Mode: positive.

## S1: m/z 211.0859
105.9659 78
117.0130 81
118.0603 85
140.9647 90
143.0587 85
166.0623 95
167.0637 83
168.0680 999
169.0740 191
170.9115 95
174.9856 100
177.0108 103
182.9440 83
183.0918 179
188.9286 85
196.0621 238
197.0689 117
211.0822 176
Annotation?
Likely formula C13H10N2O ([M+H]+, ion C13H11N2O+). (p = 0.83). Eluted at 96 s.
Possible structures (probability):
  Pyocyanin, C[n+]1c2ccccc2nc2c([O-])cccc21 as [M+H]+, p=0.26
  1-Methoxyphenazine, COc1cccc2nc3ccccc3nc12 as [M+H]+, p=0.08
  C[n+]1c2ccccc2nc2cc(O)ccc21 as [M]+, p=0.06
  other, p=0.60
Peaks:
  168.0680: C11H8N2+•
  183.0918: C12H11N2+
  196.0621: C12H8N2O+•

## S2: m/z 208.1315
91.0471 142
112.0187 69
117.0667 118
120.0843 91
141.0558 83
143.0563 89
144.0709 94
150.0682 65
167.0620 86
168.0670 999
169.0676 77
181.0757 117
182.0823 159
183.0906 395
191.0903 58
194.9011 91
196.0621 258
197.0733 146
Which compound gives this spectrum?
Best ion formula, uncertain: C12H18NO2+. This scan alone may not settle the call. Much of the strong signal is not assigned to this ion. Eluted at 211 s.

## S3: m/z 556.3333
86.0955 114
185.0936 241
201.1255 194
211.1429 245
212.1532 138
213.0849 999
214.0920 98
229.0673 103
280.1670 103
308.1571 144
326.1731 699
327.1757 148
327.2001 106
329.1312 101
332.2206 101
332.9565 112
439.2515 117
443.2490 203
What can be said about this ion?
Best ion formula, uncertain: C26H46N5O8+. (p = 0.76). Eluted at 226 s.
Peaks:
  86.0955: C5H12N+
  185.0936: C11H11N3+•
  211.1429: C11H19N2O2+
  229.0673: C5H13N2O8+
  308.1571: C10H22N5O6+
  332.2206: C20H30NO3+
  439.2515: C21H35N4O6+
  443.2490: C20H35N4O7+

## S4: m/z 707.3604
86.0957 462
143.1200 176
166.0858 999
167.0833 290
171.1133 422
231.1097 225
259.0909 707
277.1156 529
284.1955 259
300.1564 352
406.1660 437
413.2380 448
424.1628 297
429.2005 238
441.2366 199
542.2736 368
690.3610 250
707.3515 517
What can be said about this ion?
Fragments with one fitting formula: 86.0957 C5H12N+. Often a marker: 86.0957 (leucine or isoleucine immonium); isomers are possible. Eluted at 236 s.

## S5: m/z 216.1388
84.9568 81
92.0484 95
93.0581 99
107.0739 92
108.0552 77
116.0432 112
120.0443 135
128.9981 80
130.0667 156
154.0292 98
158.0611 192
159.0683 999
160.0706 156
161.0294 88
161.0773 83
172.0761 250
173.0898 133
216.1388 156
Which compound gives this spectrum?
Likely formula C14H17NO ([M+H]+, ion C14H18NO+). Likely class: Quinolines and derivatives. (p = 0.82). Eluted at 268 s.
Possible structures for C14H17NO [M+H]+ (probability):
  Pseudane V, CCCCCc1cc(=O)c2ccccc2[nH]1, p=0.19
  2-isopentylquinoline-4-one, CC(C)CCc1cc(=O)c2ccccc2[nH]1, p=0.06
  other, p=0.75
Peaks:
  92.0484: C6H6N+
  120.0443: C7H6NO+
  159.0683: C10H9NO+•
  172.0761: C11H10NO+
  216.1388: C14H18NO+ (precursor)

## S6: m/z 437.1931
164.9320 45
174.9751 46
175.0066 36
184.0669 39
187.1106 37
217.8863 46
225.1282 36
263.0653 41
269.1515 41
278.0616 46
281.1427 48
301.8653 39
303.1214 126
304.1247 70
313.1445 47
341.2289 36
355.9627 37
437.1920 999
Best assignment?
Best ion formula, uncertain: C24H30NaO6+. This scan alone may not settle the call. Eluted at 369 s.

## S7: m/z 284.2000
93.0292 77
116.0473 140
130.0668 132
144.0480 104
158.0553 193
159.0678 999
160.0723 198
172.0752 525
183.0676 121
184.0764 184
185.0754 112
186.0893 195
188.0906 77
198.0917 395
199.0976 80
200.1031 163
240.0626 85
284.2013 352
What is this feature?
Likely formula C19H25NO ([M+H]+, ion C19H26NO+). This scan alone may not settle the call. (p = 0.77). Eluted at 372 s.
Possible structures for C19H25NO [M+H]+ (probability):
  3-methyl-2-[(E)-non-2-enyl]-1H-quinolin-4-one, CCCCCCC=CCc1[nH]c2ccccc2c(=O)c1C, p=0.12
  3-methyl-2-[(E)-non-1-enyl]-1H-quinolin-4-one, CCCCCCCC=Cc1[nH]c2ccccc2c(=O)c1C, p=0.06
  CCCCCCC1CCc2cc(=O)c3ccccc3n2C1 (in silico), p=0.04
  2-(2-cyclohexyl-2-methylpropyl)-1H-quinolin-4-one, CC(C)(Cc1cc(=O)c2ccccc2[nH]1)C1CCCCC1, p=0.03
  other, p=0.75
Peaks:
  159.0678: C10H9NO+•
  172.0752: C11H10NO+
  184.0764: C12H10NO+
  198.0917: C13H12NO+
  284.2013: C19H26NO+ (precursor)

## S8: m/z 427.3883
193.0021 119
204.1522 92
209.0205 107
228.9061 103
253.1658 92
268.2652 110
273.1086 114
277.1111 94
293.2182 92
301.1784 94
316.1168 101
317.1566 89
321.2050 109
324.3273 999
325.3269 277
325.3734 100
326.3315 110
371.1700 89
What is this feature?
Best ion formula, uncertain: C25H51N2O3+. This scan alone may not settle the call. Eluted at 413 s.

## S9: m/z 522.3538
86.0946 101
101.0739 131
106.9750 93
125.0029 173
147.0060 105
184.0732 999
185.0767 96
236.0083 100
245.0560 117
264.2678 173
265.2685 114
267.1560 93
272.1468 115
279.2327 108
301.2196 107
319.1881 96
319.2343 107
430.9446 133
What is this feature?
Best ion formula, uncertain: C26H53NO7P+. Likely class: Glycerophospholipids. (p = 0.61). Eluted at 414 s.
Peaks:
  147.0060: CH8O6P+
  184.0732: C5H15NO4P+
  245.0560: C10H14O5P+
  264.2678: C18H34N+
  279.2327: C18H31O2+

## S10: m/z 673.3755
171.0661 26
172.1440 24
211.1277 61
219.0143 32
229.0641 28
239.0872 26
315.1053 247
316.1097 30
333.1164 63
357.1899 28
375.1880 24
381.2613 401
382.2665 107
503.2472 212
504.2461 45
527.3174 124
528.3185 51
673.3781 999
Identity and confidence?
Tentatively Rha-Rha-C10-C10, CCCCCCCC(CC(=O)O)OC(=O)CC(CCCCCCC)OC1OC(C)C(O)C(O)C1OC1OC(C)C(O)C(O)C1O or a related isomer (C32H58O13, [M+Na]+). Likely class: Fatty Acyls. (p = 0.64). Eluted at 419 s.
Possible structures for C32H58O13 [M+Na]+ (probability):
  Rha-Rha-C10-C10, CCCCCCCC(CC(=O)O)OC(=O)CC(CCCCCCC)OC1OC(C)C(O)C(O)C1OC1OC(C)C(O)C(O)C1O, p=0.64
  CCCCCCCC(CC(=O)O)OC(=O)CC(CCCCCCC)OC1OC(C)C(O)C(OC2OC(C)C(O)C(O)C2O)C1O, p=0.06
  CCCCCCCC(CC(=O)O)OC(=O)CC(CCCCCCC)OC1(OC2OC(C)C(O)C(O)C2O)COC(C)C(O)C1O, p=0.05
  CCCCCC(C)C(CC(=O)O)OC(=O)CC(OC1OC(C)C(O)C(O)C1OC1OC(C)C(O)C(O)C1O)C(C)CCCCC, p=0.04
  other, p=0.21
Peaks:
  171.0661: C8H11O4+
  219.0143: C7H7O8+
  229.0641: C17H9O+
  239.0872: C10H16NaO5+
  375.1880: C14H31O11+
  527.3174: C26H48NaO9+
  673.3781: C32H58NaO13+ (precursor)

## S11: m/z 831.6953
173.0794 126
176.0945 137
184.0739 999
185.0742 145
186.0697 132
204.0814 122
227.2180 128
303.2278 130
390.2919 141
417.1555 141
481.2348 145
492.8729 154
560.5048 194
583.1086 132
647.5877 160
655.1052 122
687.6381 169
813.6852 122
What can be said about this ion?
Best ion formula, uncertain: C47H96N2O7P+. (p = 0.64). Eluted at 432 s.
Peaks:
  173.0794: C8H13O4+
  184.0739: C5H15NO4P+
  204.0814: C15H10N+
  303.2278: C15H31N2O4+
  813.6852: C47H94N2O6P+

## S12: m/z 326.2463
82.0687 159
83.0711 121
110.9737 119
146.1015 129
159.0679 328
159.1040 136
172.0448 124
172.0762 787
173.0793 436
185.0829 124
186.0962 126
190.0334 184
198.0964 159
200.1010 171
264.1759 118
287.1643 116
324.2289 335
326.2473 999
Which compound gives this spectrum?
Likely formula C22H31NO ([M+H]+, ion C22H32NO+). Eluted at 435 s.

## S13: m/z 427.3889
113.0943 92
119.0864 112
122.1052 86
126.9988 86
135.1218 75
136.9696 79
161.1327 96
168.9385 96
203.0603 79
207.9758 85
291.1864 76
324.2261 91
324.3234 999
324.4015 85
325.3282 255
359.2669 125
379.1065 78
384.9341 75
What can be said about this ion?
Best ion formula, uncertain: C25H51N2O3+. (p = 0.54). Eluted at 437 s.
Possible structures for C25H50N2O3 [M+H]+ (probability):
  carboxymethyl-dimethyl-[3-(octadecanoylamino)propyl]azanium, CCCCCCCCCCCCCCCCCC(=O)NCCC[N+](C)(C)CC(=O)[O-], p=0.37
  other, p=0.63
Peaks:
  119.0864: C9H11+
  161.1327: C12H17+
  324.3234: C21H42NO+

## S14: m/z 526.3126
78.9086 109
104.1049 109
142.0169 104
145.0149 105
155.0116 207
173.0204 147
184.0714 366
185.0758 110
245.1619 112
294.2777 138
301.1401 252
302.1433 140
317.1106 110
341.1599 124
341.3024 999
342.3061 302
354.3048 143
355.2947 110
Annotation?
Tentatively the lipid LPS 18:0 (C24H48NO9P, [M+H]+). (p = 0.57). Eluted at 447 s.
Peaks:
  173.0204: C3H10O6P+
  184.0714: C9H12O4+•
  294.2777: C19H36NO+
  301.1401: C11H26O7P+
  341.3024: C21H41O3+

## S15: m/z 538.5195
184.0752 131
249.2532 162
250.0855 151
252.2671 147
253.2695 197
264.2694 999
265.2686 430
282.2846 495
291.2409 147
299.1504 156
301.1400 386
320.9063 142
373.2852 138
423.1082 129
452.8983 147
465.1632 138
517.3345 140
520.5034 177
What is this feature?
Probably Cer 34:1;O2, C34H67NO3, as [M+H]+. Much of the strong signal is not assigned to this ion. Eluted at 454 s.

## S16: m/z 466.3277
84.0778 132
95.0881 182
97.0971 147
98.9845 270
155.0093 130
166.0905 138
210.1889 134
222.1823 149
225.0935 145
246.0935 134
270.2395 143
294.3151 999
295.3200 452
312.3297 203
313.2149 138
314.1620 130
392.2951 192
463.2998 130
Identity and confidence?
Best ion formula, uncertain: C23H49NO6P+. Eluted at 461 s.

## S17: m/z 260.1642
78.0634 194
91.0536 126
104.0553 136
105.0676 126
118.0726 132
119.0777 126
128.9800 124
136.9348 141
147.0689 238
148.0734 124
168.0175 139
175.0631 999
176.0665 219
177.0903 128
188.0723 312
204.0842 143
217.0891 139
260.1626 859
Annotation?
[M+H]+ of C16H21NO2; probably 2-heptyl-3-hydroxy-4(1H)-Quinolone, CCCCCCCc1nc2ccccc2c(O)c1O or a near isomer. Much of the strong signal is not assigned to this ion. Eluted at 471 s.

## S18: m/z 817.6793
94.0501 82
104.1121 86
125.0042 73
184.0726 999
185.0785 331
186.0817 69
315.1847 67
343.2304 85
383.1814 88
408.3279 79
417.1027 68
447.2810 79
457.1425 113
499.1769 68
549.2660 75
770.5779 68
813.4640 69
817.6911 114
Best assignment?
Probably PC O-38:2, C46H90NO7P, as [M+NH4]+. (p = 0.74). Eluted at 474 s.
Peaks:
  94.0501: C2H8NO3+
  184.0726: C5H15NO4P+
  408.3279: C28H42NO+

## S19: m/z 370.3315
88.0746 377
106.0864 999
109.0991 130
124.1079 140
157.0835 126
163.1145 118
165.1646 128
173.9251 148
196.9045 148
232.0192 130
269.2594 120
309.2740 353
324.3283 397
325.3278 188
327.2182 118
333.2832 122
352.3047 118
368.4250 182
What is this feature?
Composition C22H44NO3+; not identified further. Much of the strong signal is not assigned to this ion. Eluted at 479 s.

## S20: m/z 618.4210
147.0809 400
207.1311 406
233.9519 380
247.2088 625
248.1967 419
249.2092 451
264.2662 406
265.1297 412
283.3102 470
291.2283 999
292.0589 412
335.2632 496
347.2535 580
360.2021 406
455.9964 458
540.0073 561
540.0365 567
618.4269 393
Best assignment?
Best ion formula, uncertain: C32H60NO10+. This spectrum alone may not be enough to confirm it. Eluted at 484 s.

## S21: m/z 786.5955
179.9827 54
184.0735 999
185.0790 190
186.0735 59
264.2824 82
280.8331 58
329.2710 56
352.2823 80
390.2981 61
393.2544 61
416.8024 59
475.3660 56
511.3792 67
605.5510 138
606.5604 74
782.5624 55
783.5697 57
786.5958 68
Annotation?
Best ion formula, uncertain: C44H85NO8P+. (p = 0.74). Eluted at 485 s.
Peaks:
  184.0735: C5H15NO4P+
  352.2823: C21H38NO3+
  390.2981: C24H40NO3+
  605.5510: C39H73O4+
  786.5958: C44H85NO8P+ (precursor)

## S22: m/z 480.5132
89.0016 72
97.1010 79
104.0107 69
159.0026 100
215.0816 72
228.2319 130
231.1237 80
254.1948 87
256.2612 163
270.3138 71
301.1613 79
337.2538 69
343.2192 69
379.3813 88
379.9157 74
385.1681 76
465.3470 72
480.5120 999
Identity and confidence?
Best ion formula, uncertain: C32H66NO+. Eluted at 514 s.

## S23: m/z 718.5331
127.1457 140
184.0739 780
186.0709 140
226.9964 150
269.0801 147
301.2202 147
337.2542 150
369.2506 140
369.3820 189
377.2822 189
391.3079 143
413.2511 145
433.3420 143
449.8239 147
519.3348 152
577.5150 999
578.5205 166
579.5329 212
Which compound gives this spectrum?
Best ion formula, uncertain: C39H77NO8P+. This scan alone may not settle the call. (p = 0.84). Eluted at 520 s.
Peaks:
  337.2542: C24H33O+
  433.3420: C24H50O4P+
  577.5150: C37H69O4+
  579.5329: C37H71O4+

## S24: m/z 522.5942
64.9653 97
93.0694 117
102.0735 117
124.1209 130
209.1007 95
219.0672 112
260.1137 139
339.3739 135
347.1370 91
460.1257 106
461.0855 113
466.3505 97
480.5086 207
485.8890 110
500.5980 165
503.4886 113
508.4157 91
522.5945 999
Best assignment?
Best ion formula, uncertain: C36H76N+. This scan alone may not settle the call. Much of the strong signal is not assigned to this ion. Eluted at 527 s.

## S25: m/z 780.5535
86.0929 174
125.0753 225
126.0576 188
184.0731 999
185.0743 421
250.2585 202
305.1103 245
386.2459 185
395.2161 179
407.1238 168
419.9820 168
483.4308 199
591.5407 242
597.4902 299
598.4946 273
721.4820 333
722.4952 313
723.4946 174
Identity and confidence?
Likely formula C44H80NO9P ([M+H-H2O]+, ion C44H79NO8P+). Likely class: Glycerophospholipids. (p = 0.90). Eluted at 533 s.
Peaks:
  184.0731: C5H15NO4P+
  395.2161: C18H36O7P+
  407.1238: C20H24O7P+
  591.5407: C41H69NO+•
  721.4820: C41H70O8P+
  723.4946: C41H72O8P+

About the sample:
Species: Pseudomonas aeruginosa
Mass spectrometer: maXis
Sample metadata: strain: PACF09; treatment: no bicarbonate (control)
Project: Bicarbonate and Pseudomonas 3D
